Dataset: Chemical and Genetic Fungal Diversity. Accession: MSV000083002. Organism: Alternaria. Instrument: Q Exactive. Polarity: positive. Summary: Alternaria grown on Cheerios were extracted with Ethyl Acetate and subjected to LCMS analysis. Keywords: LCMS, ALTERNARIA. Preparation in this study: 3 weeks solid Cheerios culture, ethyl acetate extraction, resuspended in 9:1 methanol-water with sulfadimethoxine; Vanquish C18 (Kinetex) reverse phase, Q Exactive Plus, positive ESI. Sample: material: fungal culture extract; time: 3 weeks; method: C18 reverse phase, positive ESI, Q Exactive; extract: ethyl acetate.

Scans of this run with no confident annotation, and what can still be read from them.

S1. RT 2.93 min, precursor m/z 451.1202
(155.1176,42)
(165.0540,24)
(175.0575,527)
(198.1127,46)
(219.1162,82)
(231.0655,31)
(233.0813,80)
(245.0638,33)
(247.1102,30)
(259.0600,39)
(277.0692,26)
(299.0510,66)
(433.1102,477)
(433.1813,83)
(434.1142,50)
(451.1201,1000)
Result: Mass differences fit H2O to 433.1102. Low-mass fragments fit 155.1176 C8H15N2O+. Formula candidates: C17H19N6O9+, score 0.24; C20H18F3N4O5+, score 0.09.

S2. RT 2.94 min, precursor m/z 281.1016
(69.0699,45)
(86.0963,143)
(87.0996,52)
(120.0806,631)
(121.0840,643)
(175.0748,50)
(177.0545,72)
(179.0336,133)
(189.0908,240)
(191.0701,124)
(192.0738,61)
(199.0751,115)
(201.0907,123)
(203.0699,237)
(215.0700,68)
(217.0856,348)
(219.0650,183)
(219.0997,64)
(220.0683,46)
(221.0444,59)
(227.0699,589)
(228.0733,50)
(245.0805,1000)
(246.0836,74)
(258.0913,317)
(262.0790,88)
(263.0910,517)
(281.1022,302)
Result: Mass differences fit H2O to 263.0910, 2 H2O to 245.0805, 3 H2O to 227.0699, CH2O2 + H2O to 217.0856. Low-mass fragments fit 120.0806 C8H10N+, 86.0963 C5H12N+. Commonly read as 120.0806 (phenylalanine immonium), though other structures fit.

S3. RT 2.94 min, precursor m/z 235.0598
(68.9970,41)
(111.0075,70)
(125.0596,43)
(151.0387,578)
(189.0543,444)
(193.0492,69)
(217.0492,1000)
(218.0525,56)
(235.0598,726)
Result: Likely formula C12H10O5 ([M+H]+, ion C12H11O5+). (p = 0.86).
Chance of each structure for C12H10O5 [M+H]+: 6-(2,4-dihydroxy-6-methylphenyl)-4-hydroxypyran-2-one, Cc1cc(O)cc(O)c1-c1cc(O)cc(=O)o1 (0.37); 3-acetyl-4,7-dihydroxy-5-methylchromen-2-one, CC(=O)c1c(O)c2c(C)cc(O)cc2oc1=O (0.12); 6-[(3,5-dihydroxyphenyl)methyl]-4-hydroxypyran-2-one, O=c1cc(O)cc(Cc2cc(O)cc(O)c2)o1 (0.03); not listed (0.48)
Peaks: 68.9970 C3HO2+; 111.0075 C5H3O3+; 151.0387 C8H7O3+ (C4H4O2 lost); 189.0543 C11H9O3+ (CH2O2 lost); 193.0492 C10H9O4+ (C2H2O lost); 217.0492 C12H9O4+ (H2O lost); 235.0598 C12H11O5+ precursor

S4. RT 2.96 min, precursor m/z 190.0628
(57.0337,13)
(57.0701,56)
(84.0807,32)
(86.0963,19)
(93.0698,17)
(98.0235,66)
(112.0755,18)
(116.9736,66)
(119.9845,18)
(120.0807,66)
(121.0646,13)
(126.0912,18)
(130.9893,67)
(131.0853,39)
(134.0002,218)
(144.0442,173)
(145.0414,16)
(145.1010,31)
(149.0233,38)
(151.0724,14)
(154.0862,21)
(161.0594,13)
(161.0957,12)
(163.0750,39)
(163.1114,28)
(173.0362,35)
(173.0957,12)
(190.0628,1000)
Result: Likely formula C8H12ClNO2 ([M+H]+, ion C8H13ClNO2+). (p = 0.82).
Peaks: 57.0337 C3H5O+; 57.0701 C4H9+; 84.0807 C5H10N+; 86.0963 C5H12N+; 93.0698 C7H9+ (CH4ClNO2 lost); 98.0235 C4H4NO2+ (C4H9Cl lost); 112.0755 C6H10NO+ (C2H3ClO lost); 116.9736 C4H2ClO2+ (C4H11N lost); 119.9845 C3H3ClNO2+ (C5H10 lost); 120.0807 C8H10N+ (H3ClO2 lost); 121.0646 C8H9O+ (H4ClNO lost); 126.0912 C7H12NO+ (CHClO lost); 130.9893 C5H4ClO2+ (C3H9N lost); 134.0002 C4H5ClNO2+ (C4H8 lost); 145.0414 C7H10ClO+ (CH3NO lost); 154.0862 C8H12NO2+ (HCl lost); 173.0362 C8H10ClO2+ (NH3 lost); 190.0628 C8H13ClNO2+ precursor

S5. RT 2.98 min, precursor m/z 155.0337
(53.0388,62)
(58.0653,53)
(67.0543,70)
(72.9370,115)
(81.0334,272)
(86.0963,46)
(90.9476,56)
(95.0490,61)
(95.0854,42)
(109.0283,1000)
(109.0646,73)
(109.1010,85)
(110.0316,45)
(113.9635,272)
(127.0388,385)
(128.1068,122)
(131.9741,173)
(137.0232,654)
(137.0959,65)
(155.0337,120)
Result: Likely formula C7H6O4 ([M+H]+, ion C7H7O4+). (p = 0.90).
Peaks: 53.0388 C4H5+; 67.0543 C5H7+ (C2O4 lost); 81.0334 C5H5O+ (C2H2O3 lost); 109.0283 C6H5O2+ (CH2O2 lost); 127.0388 C6H7O3+ (CO lost); 137.0232 C7H5O3+ (H2O lost); 155.0337 C7H7O4+ precursor

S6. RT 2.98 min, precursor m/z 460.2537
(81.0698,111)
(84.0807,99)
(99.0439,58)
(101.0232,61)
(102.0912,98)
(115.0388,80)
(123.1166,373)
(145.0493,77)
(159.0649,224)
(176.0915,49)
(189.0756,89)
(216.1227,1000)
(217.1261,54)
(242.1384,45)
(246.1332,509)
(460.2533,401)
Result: Ion formula probably C22H38NO9+. (p = 0.87).
Peaks: 81.0698 C6H9+; 84.0807 C5H10N+; 99.0439 C5H7O2+; 101.0232 C4H5O3+; 102.0912 C5H12NO+; 115.0388 C5H7O3+; 123.1166 C9H15+; 145.0493 C6H9O4+; 159.0649 C7H11O4+; 176.0915 C7H14NO4+; 189.0756 C8H13O5+; 216.1227 C10H18NO4+; 242.1384 C12H20NO4+; 246.1332 C11H20NO5+; 460.2533 C22H38NO9+ precursor

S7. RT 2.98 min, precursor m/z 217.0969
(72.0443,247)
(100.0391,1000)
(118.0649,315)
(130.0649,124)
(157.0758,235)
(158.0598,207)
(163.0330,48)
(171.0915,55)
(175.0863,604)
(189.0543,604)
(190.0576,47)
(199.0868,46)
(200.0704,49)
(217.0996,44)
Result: Likely N-Acetyl-beta-oxotryptamine, CC(=O)NCC(=O)c1c[nH]c2ccccc12 (C12H12N2O2, [M+H]+). Class: Indoles and derivatives. (p = 0.70).
Chance of each structure for C12H12N2O2 [M+H]+: N-Acetyl-beta-oxotryptamine, CC(=O)NCC(=O)c1c[nH]c2ccccc12 (0.70); N-[(1S)-1-(1H-indol-3-yl)-2-oxoethyl]acetamide, CC(=O)NC(C=O)c1c[nH]c2ccccc12 (0.04); not listed (0.26)
Peaks: 72.0443 C3H6NO+; 100.0391 C4H6NO2+ (*C(=O)CNC(C)=O); 118.0649 C8H8N+ (*c1c[nH]c2ccccc12); 130.0649 C9H8N+ indolylmethyl (quinolinium); 157.0758 C10H9N2+ (C2H4O2 lost); 158.0598 C10H8NO+ (*CC(=O)c1c[nH]c2ccccc12); 171.0915 C11H11N2+ (CH2O2 lost); 175.0863 C10H11N2O+ (C2H2O lost); 199.0868 C12H11N2O+ (H2O lost); 200.0704 C12H10NO2+ (NH3 lost)

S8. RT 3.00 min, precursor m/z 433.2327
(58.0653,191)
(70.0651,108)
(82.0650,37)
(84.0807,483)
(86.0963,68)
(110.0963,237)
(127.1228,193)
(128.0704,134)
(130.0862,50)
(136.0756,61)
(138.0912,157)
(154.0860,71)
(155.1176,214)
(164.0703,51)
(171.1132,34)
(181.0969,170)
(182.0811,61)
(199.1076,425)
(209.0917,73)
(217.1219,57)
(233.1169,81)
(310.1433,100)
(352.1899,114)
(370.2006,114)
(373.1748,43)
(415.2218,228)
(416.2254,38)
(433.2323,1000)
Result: Mass differences fit H2O to 415.2218. Formula candidates: C23H33N2O6+, score 0.94. Top candidate: [M+H]+ of C23H32N2O6. Under C23H33N2O6+: fragments: 415.2218 C23H31N2O5+, 373.1748 C20H25N2O5+, 370.2006 C22H28NO4+, 352.1899 C22H26NO3+, 233.1169 C14H17O3+, 217.1219 C14H17O2+, 209.0917 C10H13N2O3+, 199.1076 C9H15N2O3+, 182.0811 C9H12NO3+, 181.0969 C9H13N2O2+, 171.1132 C8H15N2O2+, 164.0703 C9H10NO2+, 155.1176 C8H15N2O+, 154.0860 C8H12NO2+, 138.0912 C8H12NO+, 136.0756 C8H10NO+, 130.0862 C6H12NO2+, 128.0704 C6H10NO2+, 127.1228 C7H15N2+, 110.0963 C7H12N+, 86.0963 C5H12N+, 84.0807 C5H10N+, 82.0650 C5H8N+, 70.0651 C4H8N+, 58.0653 C3H8N+.

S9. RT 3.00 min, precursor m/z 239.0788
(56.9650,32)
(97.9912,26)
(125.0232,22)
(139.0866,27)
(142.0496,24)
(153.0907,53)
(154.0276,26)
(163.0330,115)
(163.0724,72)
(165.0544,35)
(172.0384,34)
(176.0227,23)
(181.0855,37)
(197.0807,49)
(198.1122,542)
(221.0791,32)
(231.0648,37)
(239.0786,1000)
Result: Composition C12H12N2NaO2+; not identified further. Another ion of the same compound would help confirm this.

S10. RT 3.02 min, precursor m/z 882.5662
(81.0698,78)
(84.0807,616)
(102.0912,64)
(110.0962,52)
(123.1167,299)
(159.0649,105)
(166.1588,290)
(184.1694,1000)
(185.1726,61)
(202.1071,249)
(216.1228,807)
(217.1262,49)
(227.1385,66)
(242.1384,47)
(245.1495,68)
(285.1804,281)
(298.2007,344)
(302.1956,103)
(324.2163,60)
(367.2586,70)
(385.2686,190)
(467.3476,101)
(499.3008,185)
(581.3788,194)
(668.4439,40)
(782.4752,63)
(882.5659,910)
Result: Low-mass fragments fit 166.1588 C11H20N+, 159.0649 C7H11O4+, 123.1167 C9H15+, 110.0962 C7H12N+, 102.0912 C5H12NO+, 84.0807 C5H10N+, 81.0698 C6H9+. Commonly read as 84.0807 (lysine or pipecolate immonium), though other structures fit.

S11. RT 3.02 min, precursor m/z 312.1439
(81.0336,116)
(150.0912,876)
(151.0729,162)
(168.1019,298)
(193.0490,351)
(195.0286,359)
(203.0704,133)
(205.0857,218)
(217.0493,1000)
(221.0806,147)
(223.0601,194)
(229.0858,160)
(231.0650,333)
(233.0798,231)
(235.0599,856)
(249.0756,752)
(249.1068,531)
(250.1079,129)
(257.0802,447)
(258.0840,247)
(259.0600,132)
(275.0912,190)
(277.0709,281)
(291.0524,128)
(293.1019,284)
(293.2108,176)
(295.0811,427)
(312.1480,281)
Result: Ion formula probably C15H22NO6+. (p = 0.78).
Peaks: 81.0336 C5H5O+; 150.0912 C9H12NO+; 168.1019 C9H14NO2+; 193.0490 C10H9O4+; 195.0286 C9H7O5+; 203.0704 C12H11O3+; 205.0857 C12H13O3+; 217.0493 C12H9O4+ (C3H13NO2 lost); 221.0806 C12H13O4+ (C3H9NO2 lost); 223.0601 C11H11O5+ (C4H11NO lost); 229.0858 C14H13O3+ (CH9NO3 lost); 231.0650 C13H11O4+ (C2H11NO2 lost); 233.0798 C13H13O4+ (C2H9NO2 lost); 235.0599 C12H11O5+ (C3H11NO lost); 249.0756 C13H13O5+ (C2H9NO lost)

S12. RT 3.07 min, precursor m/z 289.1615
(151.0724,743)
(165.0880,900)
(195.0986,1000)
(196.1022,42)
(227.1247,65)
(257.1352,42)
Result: [M+H]+ of C10H20N6O4; best candidate, uncertain: COCN(CO)c1nc(N)nc(N(COC)COC)n1. Class: Organooxygen compounds. (p = 0.50).
Chance of each structure for C10H20N6O4 [M+H]+: COCN(CO)c1nc(N)nc(N(COC)COC)n1 (0.50); COCNc1nc(NCOC)nc(N(CO)COC)n1 (0.13); not listed (0.37)
Peaks: 195.0986 C7H11N6O+ (C3H10O3 lost); 227.1247 C8H15N6O2+ (C2H6O2 lost); 257.1352 C9H17N6O3+ (CH4O lost)

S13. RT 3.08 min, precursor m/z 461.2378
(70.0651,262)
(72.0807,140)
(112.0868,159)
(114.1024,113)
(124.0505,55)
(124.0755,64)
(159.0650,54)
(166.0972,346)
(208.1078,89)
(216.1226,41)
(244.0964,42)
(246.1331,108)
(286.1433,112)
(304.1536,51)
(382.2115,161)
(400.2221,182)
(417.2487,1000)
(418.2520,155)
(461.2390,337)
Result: Likely formula C23H32N4O6 ([M+H]+, ion C23H33N4O6+). (p = 0.82).
Peaks: 70.0651 C4H8N+; 72.0807 C4H10N+; 112.0868 C5H10N3+; 114.1024 C5H12N3+; 124.0505 C5H6N3O+; 124.0755 C7H10NO+; 159.0650 C7H11O4+; 166.0972 C8H12N3O+; 208.1078 C10H14N3O2+; 216.1226 C10H18NO4+; 244.0964 C14H14NO3+; 246.1331 C11H20NO5+; 286.1433 C17H20NO3+; 304.1536 C17H22NO4+; 382.2115 C22H28N3O3+ (CH5NO3 lost); 400.2221 C22H30N3O4+ (CH3NO2 lost); 417.2487 C22H33N4O4+ (CO2 lost); 461.2390 C23H33N4O6+ precursor

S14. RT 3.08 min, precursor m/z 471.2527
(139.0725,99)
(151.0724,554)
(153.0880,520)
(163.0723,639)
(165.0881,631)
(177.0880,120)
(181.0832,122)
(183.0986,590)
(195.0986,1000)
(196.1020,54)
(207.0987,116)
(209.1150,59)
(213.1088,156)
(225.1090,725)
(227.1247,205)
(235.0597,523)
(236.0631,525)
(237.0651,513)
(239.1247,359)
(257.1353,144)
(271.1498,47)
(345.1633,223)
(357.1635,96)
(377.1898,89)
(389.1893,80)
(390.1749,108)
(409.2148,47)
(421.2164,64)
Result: Unknown.

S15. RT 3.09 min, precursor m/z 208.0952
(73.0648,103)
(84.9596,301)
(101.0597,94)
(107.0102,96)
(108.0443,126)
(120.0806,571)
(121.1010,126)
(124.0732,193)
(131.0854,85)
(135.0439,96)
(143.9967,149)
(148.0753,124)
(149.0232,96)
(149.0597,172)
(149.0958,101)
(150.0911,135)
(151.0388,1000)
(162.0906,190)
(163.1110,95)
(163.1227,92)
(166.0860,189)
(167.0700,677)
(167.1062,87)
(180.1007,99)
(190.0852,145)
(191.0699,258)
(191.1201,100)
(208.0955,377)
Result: Ion formula probably C11H14NO3+. (p = 0.83).
Peaks: 73.0648 C4H9O+; 101.0597 C5H9O2+; 108.0443 C6H6NO+; 120.0806 C8H10N+ (C3H4O3 lost); 121.1010 C9H13+ (C2HNO3 lost); 131.0854 C10H11+ (CH3NO3 lost); 135.0439 C8H7O2+ (C3H7NO lost); 148.0753 C9H10NO+ (C2H4O2 lost); 149.0232 C8H5O3+ (C3H9N lost); 149.0597 C9H9O2+ (C2H5NO lost); 149.0958 C10H13O+ (CHNO2 lost); 150.0911 C9H12NO+ (C2H2O2 lost); 151.0388 C8H7O3+ (C3H7N lost); 162.0906 C10H12NO+ (CH2O2 lost); 166.0860 C9H12NO2+ (C2H2O lost); 167.0700 C9H11O3+ (C2H3N lost); 180.1007 C10H14NO2+ (CO lost); 190.0852 C11H12NO2+ (H2O lost); 191.0699 C11H11O3+ (NH3 lost); 208.0955 C11H14NO3+ precursor

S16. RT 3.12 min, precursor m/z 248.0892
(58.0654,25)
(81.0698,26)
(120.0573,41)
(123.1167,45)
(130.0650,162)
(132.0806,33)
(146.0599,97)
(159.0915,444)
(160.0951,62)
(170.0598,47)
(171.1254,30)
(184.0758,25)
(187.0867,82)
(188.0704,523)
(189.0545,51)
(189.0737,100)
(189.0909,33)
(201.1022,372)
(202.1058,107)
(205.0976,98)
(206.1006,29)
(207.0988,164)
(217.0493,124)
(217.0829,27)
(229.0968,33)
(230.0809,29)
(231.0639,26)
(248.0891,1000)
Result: Ion formula probably C11H15NNaO4+. This scan alone may not settle the call.

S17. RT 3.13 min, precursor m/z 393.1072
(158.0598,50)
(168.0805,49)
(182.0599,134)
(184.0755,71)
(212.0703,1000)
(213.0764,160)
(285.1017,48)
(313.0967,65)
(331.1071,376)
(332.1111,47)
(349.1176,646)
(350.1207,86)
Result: Ion formula probably C21H17N2O6+. (p = 0.59).
Peaks: 158.0598 C10H8NO+; 168.0805 C12H10N+; 182.0599 C12H8NO+; 184.0755 C12H10NO+; 212.0703 C13H10NO2+; 285.1017 C19H13N2O+; 313.0967 C20H13N2O2+ (CH4O4 lost); 331.1071 C20H15N2O3+ (CH2O3 lost); 349.1176 C20H17N2O4+ (CO2 lost)

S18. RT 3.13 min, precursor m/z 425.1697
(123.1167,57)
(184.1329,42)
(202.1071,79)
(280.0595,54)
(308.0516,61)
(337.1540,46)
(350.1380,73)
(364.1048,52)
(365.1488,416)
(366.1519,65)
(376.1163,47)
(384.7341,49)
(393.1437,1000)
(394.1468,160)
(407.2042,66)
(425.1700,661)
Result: Likely formula C23H24N2O6 ([M+H]+, ion C23H25N2O6+). (p = 0.85).
Peaks: 123.1167 C9H15+; 184.1329 C10H18NO2+; 202.1071 C9H16NO4+; 280.0595 C16H10NO4+; 337.1540 C20H21N2O3+ (C3H4O3 lost); 350.1380 C21H20NO4+ (C2H5NO2 lost); 365.1488 C21H21N2O4+ (C2H4O2 lost); 376.1163 C22H18NO5+ (CH7NO lost); 393.1437 C22H21N2O5+ (CH4O lost); 425.1700 C23H25N2O6+ precursor

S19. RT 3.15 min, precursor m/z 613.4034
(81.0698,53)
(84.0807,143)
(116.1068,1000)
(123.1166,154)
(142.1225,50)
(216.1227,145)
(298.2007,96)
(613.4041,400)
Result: Likely formula C32H56N2O9 ([M+H]+, ion C32H57N2O9+). (p = 0.78).
Peaks: 81.0698 C6H9+; 84.0807 C5H10N+; 116.1068 C6H14NO+; 123.1166 C9H15+; 142.1225 C8H16NO+; 216.1227 C10H18NO4+; 298.2007 C16H28NO4+; 613.4041 C32H57N2O9+ precursor
